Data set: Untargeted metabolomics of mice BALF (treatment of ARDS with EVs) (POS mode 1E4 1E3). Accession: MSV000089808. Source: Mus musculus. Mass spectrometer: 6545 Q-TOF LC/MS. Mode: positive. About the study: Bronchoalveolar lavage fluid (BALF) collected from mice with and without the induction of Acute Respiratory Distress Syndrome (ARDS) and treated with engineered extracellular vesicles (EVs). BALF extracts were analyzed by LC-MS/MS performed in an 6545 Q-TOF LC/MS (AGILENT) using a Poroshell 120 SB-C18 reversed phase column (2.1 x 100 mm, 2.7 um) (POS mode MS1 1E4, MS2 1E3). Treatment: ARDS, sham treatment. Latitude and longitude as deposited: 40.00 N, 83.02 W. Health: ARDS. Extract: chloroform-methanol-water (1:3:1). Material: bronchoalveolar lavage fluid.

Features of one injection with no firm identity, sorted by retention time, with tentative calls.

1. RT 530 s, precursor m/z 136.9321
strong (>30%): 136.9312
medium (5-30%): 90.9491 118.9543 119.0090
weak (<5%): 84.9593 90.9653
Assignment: Likely inorganic or metal-containing ion.

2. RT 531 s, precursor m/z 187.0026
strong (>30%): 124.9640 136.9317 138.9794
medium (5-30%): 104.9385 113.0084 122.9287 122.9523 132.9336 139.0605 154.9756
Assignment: Likely inorganic or metal-containing ion.

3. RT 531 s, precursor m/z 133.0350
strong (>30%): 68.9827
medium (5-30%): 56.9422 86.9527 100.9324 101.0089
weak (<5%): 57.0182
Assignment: Likely magnesium adduct ion: MgC3H9O4+.

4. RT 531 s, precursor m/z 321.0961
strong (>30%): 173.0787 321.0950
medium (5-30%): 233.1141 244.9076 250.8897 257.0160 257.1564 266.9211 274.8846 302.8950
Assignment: Ion formula probably C14H18NaO7+.

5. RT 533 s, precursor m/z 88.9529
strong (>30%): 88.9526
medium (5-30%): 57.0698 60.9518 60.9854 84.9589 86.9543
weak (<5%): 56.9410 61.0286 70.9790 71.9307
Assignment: Likely inorganic or metal-containing ion.

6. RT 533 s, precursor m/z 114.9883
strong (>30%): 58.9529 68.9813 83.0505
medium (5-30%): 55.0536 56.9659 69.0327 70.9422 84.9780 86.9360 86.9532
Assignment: Likely inorganic or metal-containing ion. A better scan would help confirm this.

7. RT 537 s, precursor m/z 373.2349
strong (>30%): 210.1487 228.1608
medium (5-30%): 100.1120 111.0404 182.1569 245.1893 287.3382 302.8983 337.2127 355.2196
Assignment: Neutral losses: 2 H2O to 337.2127. Formula candidates: C18H33N2O6+ 0.21. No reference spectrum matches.

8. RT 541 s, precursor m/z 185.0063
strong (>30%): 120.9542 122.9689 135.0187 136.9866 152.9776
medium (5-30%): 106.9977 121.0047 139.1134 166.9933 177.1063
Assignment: Likely inorganic or metal-containing ion. A better scan would help confirm this.

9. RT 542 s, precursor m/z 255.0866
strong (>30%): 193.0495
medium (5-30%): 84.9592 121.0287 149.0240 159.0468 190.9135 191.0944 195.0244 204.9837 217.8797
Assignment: C12H15O6+; most likely C12H14O6 as [M+H]+. No structure assigned. A better scan would help confirm this.
Possible structures for C12H14O6 [M+H]+ (probability): Bis(2-Hydroxyethyl) terephthalate, O=C(OCCO)c1ccc(C(=O)OCCO)cc1 (30%); bis(2-hydroxyethyl) benzene-1,2-dicarboxylate, O=C(OCCO)c1ccccc1C(=O)OCCO (7%); 2-[2-(2-hydroxyethoxy)ethoxycarbonyl]benzoic acid, O=C(O)c1ccccc1C(=O)OCCOCCO (4%); 4-[2-(2-hydroxyethoxy)ethoxycarbonyl]benzoic acid, O=C(O)c1ccc(C(=O)OCCOCCO)cc1 (3%); something else (56%)

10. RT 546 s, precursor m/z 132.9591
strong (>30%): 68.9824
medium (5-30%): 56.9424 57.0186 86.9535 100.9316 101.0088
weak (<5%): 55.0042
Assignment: Likely inorganic or metal-containing ion.

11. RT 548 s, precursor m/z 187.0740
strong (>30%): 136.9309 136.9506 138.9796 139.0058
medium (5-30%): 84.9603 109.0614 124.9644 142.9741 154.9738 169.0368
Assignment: Ion formula probably C10H12NaO2+. This ion alone may not settle the call. Some main peaks are unassigned, so the spectrum may be mixed.

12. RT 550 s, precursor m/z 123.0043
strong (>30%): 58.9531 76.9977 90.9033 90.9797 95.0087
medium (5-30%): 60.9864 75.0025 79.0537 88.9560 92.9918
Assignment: Likely inorganic or metal-containing ion. A better scan would help confirm this.

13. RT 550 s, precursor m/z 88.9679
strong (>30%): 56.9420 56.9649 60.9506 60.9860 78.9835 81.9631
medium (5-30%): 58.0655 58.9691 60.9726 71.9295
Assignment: Likely inorganic or metal-containing ion.

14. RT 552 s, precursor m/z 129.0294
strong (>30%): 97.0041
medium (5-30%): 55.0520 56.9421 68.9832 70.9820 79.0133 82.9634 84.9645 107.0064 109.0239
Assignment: Likely inorganic or metal-containing ion. A better scan would help confirm this.

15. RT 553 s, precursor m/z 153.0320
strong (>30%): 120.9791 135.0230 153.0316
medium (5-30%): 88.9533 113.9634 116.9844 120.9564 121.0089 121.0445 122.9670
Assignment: Likely inorganic or metal-containing ion.

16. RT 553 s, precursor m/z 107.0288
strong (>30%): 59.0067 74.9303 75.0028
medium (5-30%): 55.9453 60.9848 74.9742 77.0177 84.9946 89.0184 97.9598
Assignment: Neutral losses: H2O to 89.0184, CH4O to 75.0028. No formula scored well. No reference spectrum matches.

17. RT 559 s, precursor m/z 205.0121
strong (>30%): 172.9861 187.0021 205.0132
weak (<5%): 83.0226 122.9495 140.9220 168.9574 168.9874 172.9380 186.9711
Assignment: Likely inorganic or metal-containing ion. A better scan would help confirm this.

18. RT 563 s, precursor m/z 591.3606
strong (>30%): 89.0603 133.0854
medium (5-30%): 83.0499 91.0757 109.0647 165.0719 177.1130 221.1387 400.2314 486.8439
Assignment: Ion formula probably C26H55O14+. This ion alone may not settle the call.

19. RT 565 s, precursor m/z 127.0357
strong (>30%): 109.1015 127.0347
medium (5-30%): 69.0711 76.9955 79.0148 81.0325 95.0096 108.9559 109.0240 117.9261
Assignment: Likely magnesium adduct ion: MgC3H7N2O2+. A better scan would help confirm this.

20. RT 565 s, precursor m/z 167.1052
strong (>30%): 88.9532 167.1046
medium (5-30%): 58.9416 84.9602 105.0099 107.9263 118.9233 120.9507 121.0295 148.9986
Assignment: The ion is C8H16NaO2+. This ion alone may not settle the call.

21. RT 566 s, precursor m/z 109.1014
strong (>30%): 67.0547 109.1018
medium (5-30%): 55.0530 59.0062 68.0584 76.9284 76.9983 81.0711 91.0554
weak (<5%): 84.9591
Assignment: Neutral losses: C3H6 to 67.0547. C8H13+; most likely C8H14O as [M+H-H2O]+. No structure assigned. A better scan would help confirm this.

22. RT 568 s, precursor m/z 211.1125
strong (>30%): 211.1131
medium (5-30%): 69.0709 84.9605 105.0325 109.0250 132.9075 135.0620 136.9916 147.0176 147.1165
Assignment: No formula scored well. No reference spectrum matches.

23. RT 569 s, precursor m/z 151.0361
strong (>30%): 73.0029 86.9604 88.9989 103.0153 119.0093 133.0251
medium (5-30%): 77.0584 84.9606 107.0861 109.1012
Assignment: Neutral losses: H2O to 133.0251, CH4O to 119.0093. No formula scored well. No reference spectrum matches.

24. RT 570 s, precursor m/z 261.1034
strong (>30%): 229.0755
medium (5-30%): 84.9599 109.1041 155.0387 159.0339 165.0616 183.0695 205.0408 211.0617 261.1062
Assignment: Likely calcium adduct ion: CaC10H21O5+.

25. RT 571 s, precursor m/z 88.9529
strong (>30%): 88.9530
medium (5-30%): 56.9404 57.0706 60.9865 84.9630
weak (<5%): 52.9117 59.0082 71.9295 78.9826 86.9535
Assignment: Likely inorganic or metal-containing ion.

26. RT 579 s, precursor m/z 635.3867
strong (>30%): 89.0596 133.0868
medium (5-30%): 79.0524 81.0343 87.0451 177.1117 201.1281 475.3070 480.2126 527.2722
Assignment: Likely HO-PEG14-OH, OCCOCCOCCOCCOCCOCCOCCOCCOCCOCCOCCOCCOCCOCCO (C28H58O15, [M+H]+). Class: Organooxygen compounds.
Possible structures for C28H58O15 [M+H]+ (probability): HO-PEG14-OH, OCCOCCOCCOCCOCCOCCOCCOCCOCCOCCOCCOCCOCCOCCO (85%); something else (15%)

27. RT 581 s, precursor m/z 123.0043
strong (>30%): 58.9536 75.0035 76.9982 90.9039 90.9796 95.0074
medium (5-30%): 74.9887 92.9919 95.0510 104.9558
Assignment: Likely inorganic or metal-containing ion. A better scan would help confirm this.

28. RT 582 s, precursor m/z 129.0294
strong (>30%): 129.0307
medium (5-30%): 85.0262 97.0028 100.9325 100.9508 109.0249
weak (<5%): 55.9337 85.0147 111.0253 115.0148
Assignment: Likely inorganic or metal-containing ion. A better scan would help confirm this.

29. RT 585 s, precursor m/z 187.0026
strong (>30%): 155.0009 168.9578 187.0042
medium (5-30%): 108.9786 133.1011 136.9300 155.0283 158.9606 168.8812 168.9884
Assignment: Likely inorganic or metal-containing ion. A better scan would help confirm this.

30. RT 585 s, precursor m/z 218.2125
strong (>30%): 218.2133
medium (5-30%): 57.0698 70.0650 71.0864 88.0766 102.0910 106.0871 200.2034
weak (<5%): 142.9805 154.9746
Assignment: Tentatively 2-[2-hydroxyethyl(octyl)amino]ethanol, CCCCCCCCN(CCO)CCO (C12H27NO2, [M+H]+). Class: Organonitrogen compounds.
Possible structures (probability): 2-[2-hydroxyethyl(octyl)amino]ethanol, CCCCCCCCN(CCO)CCO as [M+H]+ (57%); Dodecanoic acid, CCCCCCCCCCCC(=O)O as [M+NH4]+ (7%); something else (36%)

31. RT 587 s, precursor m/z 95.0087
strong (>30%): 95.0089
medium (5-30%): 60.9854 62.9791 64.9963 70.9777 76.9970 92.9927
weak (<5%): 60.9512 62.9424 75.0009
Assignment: Neutral losses: H2O to 76.9970. No formula scored well. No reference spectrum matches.

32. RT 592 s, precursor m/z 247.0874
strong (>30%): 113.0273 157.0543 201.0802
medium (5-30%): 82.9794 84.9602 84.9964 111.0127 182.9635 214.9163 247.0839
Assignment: Likely calcium adduct ion: CaC9H19O5+.

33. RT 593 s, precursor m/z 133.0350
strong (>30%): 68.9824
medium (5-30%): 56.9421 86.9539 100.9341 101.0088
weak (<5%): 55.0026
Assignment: Likely magnesium adduct ion: MgC3H9O4+.

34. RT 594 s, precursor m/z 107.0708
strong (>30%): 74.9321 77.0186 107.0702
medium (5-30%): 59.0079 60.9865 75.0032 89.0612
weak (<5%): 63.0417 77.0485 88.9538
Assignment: The ion is C4H11O3+. A better scan would help confirm this.
